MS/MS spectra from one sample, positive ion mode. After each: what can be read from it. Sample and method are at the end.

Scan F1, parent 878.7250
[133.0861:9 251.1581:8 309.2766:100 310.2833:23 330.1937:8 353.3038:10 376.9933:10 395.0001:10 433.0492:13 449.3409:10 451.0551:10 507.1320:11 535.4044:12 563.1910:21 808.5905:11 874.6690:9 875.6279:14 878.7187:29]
By mass alone: 133.0861 C6H13O3+. Formula: undetermined. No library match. Retention time: 10.2 min.

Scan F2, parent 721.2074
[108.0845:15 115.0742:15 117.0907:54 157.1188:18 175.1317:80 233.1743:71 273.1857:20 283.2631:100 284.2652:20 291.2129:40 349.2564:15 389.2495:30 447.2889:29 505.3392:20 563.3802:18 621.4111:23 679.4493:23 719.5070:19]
By mass alone: 117.0907 C6H13O2+. Formula: undetermined. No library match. Retention time: 10.5 min.

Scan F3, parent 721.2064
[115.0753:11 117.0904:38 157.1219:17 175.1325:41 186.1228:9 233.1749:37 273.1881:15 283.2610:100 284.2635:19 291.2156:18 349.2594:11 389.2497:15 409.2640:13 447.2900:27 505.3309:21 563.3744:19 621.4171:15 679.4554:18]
By mass alone: 157.1219 C9H17O2+, 115.0753 C6H11O2+. Formula: undetermined. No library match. Retention time: 10.8 min.

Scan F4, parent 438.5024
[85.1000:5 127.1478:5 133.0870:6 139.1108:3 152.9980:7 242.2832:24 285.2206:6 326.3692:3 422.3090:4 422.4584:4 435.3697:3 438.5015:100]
Assigned ions: 242.2832 C16H36N+, 127.1478 C9H19+, 85.1000 C6H13+. [M]+ of C30H64N; a weak lead is Dimethyl-ditetradecylammonium, CCCCCCCCCCCCCC[N+](C)(C)CCCCCCCCCCCCCC or something close to it. Retention time: 11.0 min.

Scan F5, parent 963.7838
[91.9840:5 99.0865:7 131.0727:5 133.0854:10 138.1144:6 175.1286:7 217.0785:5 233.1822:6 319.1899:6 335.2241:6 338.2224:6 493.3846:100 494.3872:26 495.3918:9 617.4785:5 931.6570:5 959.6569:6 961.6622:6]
Ion formula probably C56H108NaO10+. This ion alone may not settle the call. Retention time: 11.2 min.

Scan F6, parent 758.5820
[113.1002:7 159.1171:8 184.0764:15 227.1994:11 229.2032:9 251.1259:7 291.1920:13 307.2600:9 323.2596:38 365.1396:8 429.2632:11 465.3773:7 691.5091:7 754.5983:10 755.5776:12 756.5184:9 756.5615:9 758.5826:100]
By mass alone: 159.1171 C12H15+. Formula: undetermined. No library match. Retention time: 11.3 min.

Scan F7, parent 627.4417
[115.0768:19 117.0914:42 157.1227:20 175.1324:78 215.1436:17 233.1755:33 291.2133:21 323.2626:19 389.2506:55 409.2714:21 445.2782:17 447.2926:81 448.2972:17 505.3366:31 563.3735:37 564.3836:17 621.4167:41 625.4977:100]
By mass alone: 157.1227 C9H17O2+, 117.0914 C6H13O2+. Formula: undetermined. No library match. Retention time: 11.3 min.

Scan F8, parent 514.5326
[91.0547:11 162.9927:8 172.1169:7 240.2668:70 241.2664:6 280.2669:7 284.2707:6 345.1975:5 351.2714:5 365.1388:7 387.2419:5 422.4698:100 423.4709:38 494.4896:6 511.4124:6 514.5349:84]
Ion formula probably C36H68N+. A better scan would help confirm this. Retention time: 11.7 min.
Possible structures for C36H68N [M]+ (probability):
0.25 benzyl-methyl-di(tetradecyl)azanium, CCCCCCCCCCCCCC[N+](C)(CCCCCCCCCCCCCC)Cc1ccccc1
0.75 other

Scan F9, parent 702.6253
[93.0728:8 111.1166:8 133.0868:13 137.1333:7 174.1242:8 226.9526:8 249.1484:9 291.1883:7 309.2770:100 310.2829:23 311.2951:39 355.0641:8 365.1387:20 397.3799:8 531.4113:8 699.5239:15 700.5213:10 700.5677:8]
By mass alone: 111.1166 C8H15+. Ranked ion formulas (unconfirmed): C41H84NO7+ (48% of fragment height). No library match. Retention time: 12.1 min.

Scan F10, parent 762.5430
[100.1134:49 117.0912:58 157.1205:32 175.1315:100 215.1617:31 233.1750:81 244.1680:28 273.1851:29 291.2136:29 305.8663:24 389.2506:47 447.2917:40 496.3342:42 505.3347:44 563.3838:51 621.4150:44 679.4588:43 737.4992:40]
By mass alone: 117.0912 C6H13O2+. Formula: undetermined. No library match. Retention time: 12.7 min.

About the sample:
Species: Homo sapiens
Acquired on: maXis
Study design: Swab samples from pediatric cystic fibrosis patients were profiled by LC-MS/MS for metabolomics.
Method: maXis LC-MS/MS
Clinical group: pediatric cystic fibrosis
Study: Pediatric CF samples
Accession: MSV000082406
